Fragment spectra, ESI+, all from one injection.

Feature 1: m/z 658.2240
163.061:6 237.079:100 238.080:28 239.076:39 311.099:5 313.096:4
Low-mass fragments fit 163.061 C6H11O5+. Tentative formulas, best first: C31H36N3O13+ 0.14. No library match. Elutes at 51.8 min.

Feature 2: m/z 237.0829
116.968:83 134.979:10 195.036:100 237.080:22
Probably not a sample metabolite as such: calcium adduct ion, CaC8H21O3S+. Elutes at 51.8 min.

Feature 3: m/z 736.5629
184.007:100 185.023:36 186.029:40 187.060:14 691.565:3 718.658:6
Tentative formulas, best first: C43H79NO6P+ 0.44. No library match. Elutes at 51.9 min.

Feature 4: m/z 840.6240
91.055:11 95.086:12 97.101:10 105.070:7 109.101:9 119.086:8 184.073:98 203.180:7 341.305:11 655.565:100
Low-mass fragments fit 119.086 C9H11+, 109.101 C8H13+, 105.070 C8H9+, 97.101 C7H13+, 95.086 C7H11+, 91.055 C7H7+. Formula: undetermined. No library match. Elutes at 52.0 min.

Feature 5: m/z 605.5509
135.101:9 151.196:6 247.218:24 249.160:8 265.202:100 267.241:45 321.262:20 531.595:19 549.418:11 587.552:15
Composition C39H73O4+; not identified further. This scan alone may not settle the call. Elutes at 52.1 min.

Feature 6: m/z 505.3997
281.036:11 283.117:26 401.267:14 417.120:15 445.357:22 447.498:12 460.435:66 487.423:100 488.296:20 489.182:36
Reads as siloxane background ion. This scan alone may not settle the call. Elutes at 52.3 min.

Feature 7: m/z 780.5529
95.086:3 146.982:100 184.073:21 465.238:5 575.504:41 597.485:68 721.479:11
Likely formula C42H80NO8P ([M+Na]+, ion C42H80NNaO8P+). Elutes at 52.7 min.
Assigned peaks: 721.479 C39H71NaO8P+ | 465.238 C23H39NaO6P+ | 146.982 C2H5NaO4P+

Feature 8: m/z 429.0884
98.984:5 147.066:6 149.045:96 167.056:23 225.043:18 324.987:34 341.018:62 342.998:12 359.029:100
Reads as siloxane background ion. Elutes at 53.4 min.

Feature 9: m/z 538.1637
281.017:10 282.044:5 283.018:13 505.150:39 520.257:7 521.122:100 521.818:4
Tentative formulas, best first: C25H27F3N3O5S+ 0.48. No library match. Elutes at 54.0 min.

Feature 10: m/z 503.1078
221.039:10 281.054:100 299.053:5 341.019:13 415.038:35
Reads as siloxane background ion. This scan alone may not settle the call. Elutes at 54.0 min.

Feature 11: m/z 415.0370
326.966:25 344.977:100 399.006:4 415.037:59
Reads as inorganic or metal-containing ion. Elutes at 54.0 min.

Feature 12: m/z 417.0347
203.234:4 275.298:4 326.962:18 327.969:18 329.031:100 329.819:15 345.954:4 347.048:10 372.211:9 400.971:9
Reads as inorganic or metal-containing ion. This scan alone may not settle the call. Elutes at 54.2 min.

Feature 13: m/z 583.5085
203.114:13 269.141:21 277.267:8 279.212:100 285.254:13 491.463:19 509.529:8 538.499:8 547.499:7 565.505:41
Tentative composition C39H67O3+. Elutes at 54.4 min.
Assigned peaks: 491.463 C36H59+ | 279.212 C21H27+

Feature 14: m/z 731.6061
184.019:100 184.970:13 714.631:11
Composition C41H84N2O6P+; not identified further. Elutes at 54.7 min.

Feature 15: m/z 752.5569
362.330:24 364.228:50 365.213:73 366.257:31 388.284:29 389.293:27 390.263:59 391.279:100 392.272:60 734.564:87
Tentative composition C43H79NO7P+. Elutes at 54.9 min.
Assigned peaks: 390.263 C23H36NO4+ | 389.293 C24H39NO3+• | 388.284 C24H38NO3+ | 364.228 C24H30NO2+

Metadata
Source: Mus musculus
Instrument: LTQ Orbitrap Velos Pro
Study design: Lipidomics of mouse lung after infection with wild-type or mutant H7N9 influenza virus, compared with mock inoculation. Lungs were collected at 1, 2, 4 and 7 days after infection with about 5 biological replicates per group.
Treatment: mock inoculation (PBS)
Material: lung
Time: 7 days
Method: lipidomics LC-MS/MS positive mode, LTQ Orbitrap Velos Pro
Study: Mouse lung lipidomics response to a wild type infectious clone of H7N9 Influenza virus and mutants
